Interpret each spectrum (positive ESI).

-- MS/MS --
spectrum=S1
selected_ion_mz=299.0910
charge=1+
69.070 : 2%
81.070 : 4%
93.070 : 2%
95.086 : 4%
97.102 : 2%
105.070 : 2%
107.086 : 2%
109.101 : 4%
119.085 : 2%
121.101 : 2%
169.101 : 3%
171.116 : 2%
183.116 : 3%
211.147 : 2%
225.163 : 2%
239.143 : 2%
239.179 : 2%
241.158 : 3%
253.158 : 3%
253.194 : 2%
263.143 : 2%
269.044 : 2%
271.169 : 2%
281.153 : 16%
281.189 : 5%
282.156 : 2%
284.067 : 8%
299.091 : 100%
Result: Low-mass fragments fit 169.101 C13H13+, 119.085 C9H11+, 109.101 C8H13+, 107.086 C8H11+, 105.070 C8H9+, 97.102 C7H13+, 95.086 C7H11+, 93.070 C7H9+. Elutes at 2371 s.

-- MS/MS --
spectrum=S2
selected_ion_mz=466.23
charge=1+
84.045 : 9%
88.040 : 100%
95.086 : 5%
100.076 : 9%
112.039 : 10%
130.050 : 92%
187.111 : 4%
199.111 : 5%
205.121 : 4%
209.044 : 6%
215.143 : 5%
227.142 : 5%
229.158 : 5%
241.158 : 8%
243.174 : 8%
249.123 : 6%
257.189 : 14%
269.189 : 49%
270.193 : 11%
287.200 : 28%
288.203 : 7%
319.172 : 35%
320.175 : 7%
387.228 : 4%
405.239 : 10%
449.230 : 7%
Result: Low-mass fragments fit 130.050 C5H8NO3+, 112.039 C5H6NO2+, 100.076 C5H10NO+, 84.045 C4H6NO+. Elutes at 2391 s.

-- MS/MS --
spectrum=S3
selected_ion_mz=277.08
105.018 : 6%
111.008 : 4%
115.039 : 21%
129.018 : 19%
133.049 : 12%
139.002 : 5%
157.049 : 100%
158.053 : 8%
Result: Low-mass fragments fit 157.049 C7H9O4+, 133.049 C5H9O4+, 129.018 C5H5O4+, 115.039 C5H7O3+, 105.018 C3H5O4+. Elutes at 2387 s.

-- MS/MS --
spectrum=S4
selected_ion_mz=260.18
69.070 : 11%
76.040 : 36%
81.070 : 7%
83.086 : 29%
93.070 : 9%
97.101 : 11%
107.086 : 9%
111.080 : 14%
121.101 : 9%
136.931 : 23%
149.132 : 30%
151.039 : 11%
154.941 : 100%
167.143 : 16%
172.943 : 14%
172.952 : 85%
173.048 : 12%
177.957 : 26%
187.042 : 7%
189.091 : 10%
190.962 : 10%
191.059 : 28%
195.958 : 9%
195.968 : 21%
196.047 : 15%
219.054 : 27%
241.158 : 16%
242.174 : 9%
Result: Low-mass fragments fit 167.143 C11H19O+, 111.080 C7H11O+, 97.101 C7H13+. Elutes at 2381 s.

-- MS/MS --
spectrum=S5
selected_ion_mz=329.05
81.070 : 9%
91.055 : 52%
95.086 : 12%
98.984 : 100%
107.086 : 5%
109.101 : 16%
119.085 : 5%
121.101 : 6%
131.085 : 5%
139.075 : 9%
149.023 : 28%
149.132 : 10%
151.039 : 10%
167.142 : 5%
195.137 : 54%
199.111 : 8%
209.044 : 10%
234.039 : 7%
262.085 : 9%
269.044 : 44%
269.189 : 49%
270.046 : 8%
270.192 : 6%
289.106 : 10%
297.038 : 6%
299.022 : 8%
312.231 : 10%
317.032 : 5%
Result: Low-mass fragments fit 119.085 C9H11+, 109.101 C8H13+, 107.086 C8H11+, 95.086 C7H11+, 91.055 C7H7+. Elutes at 2376 s.

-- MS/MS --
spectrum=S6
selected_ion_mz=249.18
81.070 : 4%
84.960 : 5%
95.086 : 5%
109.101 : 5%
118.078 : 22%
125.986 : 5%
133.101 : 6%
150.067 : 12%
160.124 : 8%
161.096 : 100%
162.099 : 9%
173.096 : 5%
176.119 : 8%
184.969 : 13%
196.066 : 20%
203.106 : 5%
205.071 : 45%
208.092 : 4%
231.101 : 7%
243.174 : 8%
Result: No confident match or formula. Elutes at 2360 s.

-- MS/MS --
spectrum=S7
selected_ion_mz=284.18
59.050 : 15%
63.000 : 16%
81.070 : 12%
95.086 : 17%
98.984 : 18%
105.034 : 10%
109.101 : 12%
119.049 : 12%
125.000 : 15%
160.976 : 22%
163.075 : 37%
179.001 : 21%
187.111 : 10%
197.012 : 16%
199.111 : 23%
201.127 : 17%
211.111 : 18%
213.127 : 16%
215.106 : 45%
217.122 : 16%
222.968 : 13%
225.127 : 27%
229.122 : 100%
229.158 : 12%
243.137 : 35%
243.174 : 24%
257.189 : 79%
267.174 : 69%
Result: Low-mass fragments fit 109.101 C8H13+, 95.086 C7H11+. Elutes at 2378 s.

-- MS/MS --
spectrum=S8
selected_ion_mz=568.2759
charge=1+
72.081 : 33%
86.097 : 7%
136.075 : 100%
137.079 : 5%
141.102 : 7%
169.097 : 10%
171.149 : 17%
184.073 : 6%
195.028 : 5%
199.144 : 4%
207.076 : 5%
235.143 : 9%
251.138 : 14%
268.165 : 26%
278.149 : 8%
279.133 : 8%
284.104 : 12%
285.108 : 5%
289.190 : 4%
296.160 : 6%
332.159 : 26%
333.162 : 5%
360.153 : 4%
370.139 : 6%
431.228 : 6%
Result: Low-mass fragments fit 171.149 C9H19N2O+, 169.097 C8H13N2O2+, 141.102 C7H13N2O+, 136.075 C8H10NO+. Elutes at 2354 s.

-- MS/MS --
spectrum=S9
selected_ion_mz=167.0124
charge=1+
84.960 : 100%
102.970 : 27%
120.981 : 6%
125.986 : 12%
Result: Likely calcium adduct ion: CaC5H7N2O2+. Estimated probability 0.89. Elutes at 2383 s.

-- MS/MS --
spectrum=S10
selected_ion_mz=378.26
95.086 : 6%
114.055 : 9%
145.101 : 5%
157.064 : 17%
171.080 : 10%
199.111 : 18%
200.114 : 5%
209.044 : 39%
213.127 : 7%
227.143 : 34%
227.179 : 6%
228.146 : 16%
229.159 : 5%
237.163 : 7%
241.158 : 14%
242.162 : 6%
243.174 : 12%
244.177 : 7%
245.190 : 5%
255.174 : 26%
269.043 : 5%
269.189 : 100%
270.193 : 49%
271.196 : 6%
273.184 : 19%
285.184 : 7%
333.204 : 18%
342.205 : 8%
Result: Low-mass fragments fit 145.101 C11H13+, 114.055 C5H8NO2+, 95.086 C7H11+. Elutes at 2386 s.

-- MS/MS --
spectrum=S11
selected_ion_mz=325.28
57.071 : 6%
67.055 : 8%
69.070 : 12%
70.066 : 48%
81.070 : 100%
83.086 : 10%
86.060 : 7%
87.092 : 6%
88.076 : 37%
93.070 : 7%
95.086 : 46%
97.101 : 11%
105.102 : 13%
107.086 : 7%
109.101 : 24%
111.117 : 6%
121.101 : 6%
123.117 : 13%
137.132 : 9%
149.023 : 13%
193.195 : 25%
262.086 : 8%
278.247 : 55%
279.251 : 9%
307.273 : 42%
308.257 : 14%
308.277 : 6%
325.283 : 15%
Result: Low-mass fragments fit 123.117 C9H15+, 111.117 C8H15+, 109.101 C8H13+, 107.086 C8H11+, 105.102 C4H13N2O+, 97.101 C7H13+, 95.086 C7H11+, 93.070 C7H9+, 88.076 C4H10NO+. Elutes at 2338 s.

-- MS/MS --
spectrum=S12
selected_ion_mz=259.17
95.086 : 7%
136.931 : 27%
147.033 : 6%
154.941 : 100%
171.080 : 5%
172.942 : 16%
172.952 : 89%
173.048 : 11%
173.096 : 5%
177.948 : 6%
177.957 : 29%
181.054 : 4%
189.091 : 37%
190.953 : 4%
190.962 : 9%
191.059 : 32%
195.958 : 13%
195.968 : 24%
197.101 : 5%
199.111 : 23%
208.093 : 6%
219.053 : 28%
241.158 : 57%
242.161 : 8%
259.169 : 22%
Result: Low-mass fragments fit 95.086 C7H11+. Elutes at 2346 s.

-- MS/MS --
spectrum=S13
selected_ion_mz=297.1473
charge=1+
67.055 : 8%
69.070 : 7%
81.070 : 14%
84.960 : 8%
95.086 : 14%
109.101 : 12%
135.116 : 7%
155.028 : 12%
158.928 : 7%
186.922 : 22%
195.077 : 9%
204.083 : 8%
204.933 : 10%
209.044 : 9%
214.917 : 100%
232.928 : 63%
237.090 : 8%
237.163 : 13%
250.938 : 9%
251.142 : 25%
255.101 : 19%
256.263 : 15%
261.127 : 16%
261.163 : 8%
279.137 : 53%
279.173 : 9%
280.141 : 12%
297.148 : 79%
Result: Low-mass fragments fit 135.116 C10H15+, 109.101 C8H13+, 95.086 C7H11+. Elutes at 2373 s.

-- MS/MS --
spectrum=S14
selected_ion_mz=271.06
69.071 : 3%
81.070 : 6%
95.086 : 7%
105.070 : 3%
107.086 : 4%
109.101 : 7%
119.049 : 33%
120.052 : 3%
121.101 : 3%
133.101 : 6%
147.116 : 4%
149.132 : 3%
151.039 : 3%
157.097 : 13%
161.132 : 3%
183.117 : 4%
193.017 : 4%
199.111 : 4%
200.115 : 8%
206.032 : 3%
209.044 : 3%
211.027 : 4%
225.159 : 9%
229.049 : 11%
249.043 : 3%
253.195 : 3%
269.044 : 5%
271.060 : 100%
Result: Not annotated. Elutes at 2385 s.

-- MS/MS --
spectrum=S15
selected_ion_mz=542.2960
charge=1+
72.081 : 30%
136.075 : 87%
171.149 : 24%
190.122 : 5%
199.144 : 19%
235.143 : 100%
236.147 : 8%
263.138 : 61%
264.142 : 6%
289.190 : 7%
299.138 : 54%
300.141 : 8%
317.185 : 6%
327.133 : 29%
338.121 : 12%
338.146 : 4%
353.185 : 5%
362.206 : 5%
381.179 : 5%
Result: Low-mass fragments fit 171.149 C9H19N2O+, 136.075 C8H10NO+. Elutes at 2343 s.

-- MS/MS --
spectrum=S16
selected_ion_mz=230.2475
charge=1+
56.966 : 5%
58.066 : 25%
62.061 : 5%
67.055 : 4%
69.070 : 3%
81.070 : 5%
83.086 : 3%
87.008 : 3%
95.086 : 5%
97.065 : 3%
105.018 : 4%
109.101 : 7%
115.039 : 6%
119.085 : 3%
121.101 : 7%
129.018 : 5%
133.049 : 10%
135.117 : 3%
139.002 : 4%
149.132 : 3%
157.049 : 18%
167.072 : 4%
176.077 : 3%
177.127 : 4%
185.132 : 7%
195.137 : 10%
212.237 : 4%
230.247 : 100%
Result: No annotation. Elutes at 2357 s.

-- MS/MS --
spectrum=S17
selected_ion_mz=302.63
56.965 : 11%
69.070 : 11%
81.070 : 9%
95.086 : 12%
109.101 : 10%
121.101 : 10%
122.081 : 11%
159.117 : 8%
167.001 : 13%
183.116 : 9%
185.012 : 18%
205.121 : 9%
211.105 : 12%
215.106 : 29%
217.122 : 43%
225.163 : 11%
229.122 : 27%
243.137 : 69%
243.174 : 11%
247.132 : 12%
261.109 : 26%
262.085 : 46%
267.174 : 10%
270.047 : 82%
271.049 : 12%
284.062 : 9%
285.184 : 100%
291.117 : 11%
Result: Low-mass fragments fit 95.086 C7H11+. Elutes at 2341 s.

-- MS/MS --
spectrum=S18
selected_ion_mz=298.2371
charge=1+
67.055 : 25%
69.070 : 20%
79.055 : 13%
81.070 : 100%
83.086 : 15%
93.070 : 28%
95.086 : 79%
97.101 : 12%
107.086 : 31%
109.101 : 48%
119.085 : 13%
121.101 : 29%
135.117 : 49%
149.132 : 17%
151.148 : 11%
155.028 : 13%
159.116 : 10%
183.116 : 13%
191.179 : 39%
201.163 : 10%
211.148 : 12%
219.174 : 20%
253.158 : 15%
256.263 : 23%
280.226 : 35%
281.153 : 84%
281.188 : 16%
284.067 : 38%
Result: Low-mass fragments fit 151.148 C11H19+, 149.132 C11H17+, 135.117 C10H15+, 109.101 C8H13+, 107.086 C8H11+, 97.101 C7H13+, 95.086 C7H11+, 93.070 C7H9+. Elutes at 2390 s.

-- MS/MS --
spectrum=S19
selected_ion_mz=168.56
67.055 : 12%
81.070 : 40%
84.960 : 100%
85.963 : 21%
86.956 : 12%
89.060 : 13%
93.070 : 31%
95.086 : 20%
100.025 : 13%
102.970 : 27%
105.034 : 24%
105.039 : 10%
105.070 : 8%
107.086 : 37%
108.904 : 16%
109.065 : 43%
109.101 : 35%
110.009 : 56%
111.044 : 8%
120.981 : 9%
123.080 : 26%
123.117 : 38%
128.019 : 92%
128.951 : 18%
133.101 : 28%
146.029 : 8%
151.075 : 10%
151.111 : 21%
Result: No annotation. Elutes at 2389 s.

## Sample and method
Organism or sample type: Aspergillus wentii
Mass spectrometer: Q Exactive
Study design: Fungal artificial chromosome mass spectrometry (FAC-MS) study in which Aspergillus species extracts are used to detect metabolites from heterologously expressed biosynthetic gene clusters. Runs cover A. aculeatus, A. terreus and A. wentii, four each.
Title: FAC-MS A terreus
Accession: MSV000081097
